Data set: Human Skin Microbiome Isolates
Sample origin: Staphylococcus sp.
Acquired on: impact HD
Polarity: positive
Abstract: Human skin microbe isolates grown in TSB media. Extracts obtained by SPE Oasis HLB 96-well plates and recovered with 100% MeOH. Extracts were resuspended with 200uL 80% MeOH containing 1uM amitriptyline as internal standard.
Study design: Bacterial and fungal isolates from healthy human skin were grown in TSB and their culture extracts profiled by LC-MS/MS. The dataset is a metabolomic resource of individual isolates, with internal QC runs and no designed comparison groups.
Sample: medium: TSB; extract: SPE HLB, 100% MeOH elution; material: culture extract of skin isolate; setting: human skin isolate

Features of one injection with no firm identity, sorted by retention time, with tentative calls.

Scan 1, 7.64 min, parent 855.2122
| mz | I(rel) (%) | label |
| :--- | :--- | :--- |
| 216.9092 | 3 |  |
| 223.0472 | 4 |  |
| 225.0464 | 4 |  |
| 284.9939 | 6 | C3H9O15+ |
| 297.0634 | 4 |  |
| 299.0506 | 11 |  |
| 300.0508 | 4 |  |
| 301.0493 | 5 |  |
| 355.0620 | 18 |  |
| 356.0601 | 21 |  |
| 357.0604 | 14 | C18H13O8+ |
| 358.0543 | 7 | C14H14O11+• |
| 359.0231 | 9 | C11H12NaO12+ |
| 360.0180 | 8 |  |
| 361.0166 | 7 | C14H10NaO10+ |
| 371.0920 | 7 | C23H15O5+ |
| 372.0887 | 5 |  |
| 373.0877 | 5 |  |
| 429.0887 | 3 |  |
| 430.0840 | 5 |  |
| 431.0859 | 4 |  |
| 855.2109 | 100 | C42H40NaO18+ (precursor) |
Tentative composition C42H40NaO18+. This scan alone may not settle the call.

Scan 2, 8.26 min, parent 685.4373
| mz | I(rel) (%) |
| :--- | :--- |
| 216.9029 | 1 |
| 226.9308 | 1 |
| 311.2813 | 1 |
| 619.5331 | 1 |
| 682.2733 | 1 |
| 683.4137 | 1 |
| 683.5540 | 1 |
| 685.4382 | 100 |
Composition C42H63NaO4P+; not identified further. This ion alone may not settle the call.

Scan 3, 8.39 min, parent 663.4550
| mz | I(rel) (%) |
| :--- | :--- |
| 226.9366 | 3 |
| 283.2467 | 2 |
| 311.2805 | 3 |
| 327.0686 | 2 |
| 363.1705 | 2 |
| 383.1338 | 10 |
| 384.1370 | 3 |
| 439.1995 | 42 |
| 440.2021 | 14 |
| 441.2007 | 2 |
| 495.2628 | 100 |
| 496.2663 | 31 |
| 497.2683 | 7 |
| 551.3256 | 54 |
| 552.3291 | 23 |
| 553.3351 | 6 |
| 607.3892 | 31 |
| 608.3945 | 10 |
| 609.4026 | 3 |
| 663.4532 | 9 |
Composition C42H64O4P+; not identified further. This scan alone may not settle the call.

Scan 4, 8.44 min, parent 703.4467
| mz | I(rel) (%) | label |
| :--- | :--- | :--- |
| 90.9438 | 8 |  |
| 158.9418 | 7 |  |
| 226.9343 | 6 |  |
| 439.1957 | 29 |  |
| 495.2632 | 95 | C28H41NaO4P+ |
| 496.2606 | 11 |  |
| 551.3251 | 100 | C32H49NaO4P+ |
| 552.3307 | 6 |  |
| 607.3915 | 77 | C38H56O4P+ (C4H9NaO lost) |
| 663.4539 | 69 | C42H64O4P+ (HNaO lost) |
| 664.4567 | 6 |  |
| 701.4104 | 26 |  |
Tentative composition C42H65NaO5P+.

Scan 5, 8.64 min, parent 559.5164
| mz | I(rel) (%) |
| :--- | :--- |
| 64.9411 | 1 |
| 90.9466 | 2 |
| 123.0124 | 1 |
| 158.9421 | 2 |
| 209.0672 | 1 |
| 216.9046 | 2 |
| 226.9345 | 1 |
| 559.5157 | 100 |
Reads as inorganic or metal-containing ion.

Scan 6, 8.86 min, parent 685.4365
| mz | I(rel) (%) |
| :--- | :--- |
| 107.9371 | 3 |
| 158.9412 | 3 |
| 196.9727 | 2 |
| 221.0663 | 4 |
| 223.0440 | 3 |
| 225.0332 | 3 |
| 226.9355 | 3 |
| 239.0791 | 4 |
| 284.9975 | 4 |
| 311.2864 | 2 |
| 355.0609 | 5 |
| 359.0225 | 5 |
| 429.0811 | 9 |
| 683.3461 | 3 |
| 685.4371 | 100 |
Composition C42H63NaO4P+; not identified further. This ion alone may not settle the call.

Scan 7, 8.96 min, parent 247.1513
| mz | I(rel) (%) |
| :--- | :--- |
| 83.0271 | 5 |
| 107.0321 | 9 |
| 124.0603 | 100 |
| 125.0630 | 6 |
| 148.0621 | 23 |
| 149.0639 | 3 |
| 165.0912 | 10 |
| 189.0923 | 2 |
Formula: undetermined. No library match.

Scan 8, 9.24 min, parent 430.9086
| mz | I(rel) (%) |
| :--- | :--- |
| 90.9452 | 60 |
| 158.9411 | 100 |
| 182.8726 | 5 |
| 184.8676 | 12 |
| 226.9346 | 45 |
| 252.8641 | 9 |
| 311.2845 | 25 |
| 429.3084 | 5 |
Reads as inorganic or metal-containing ion.
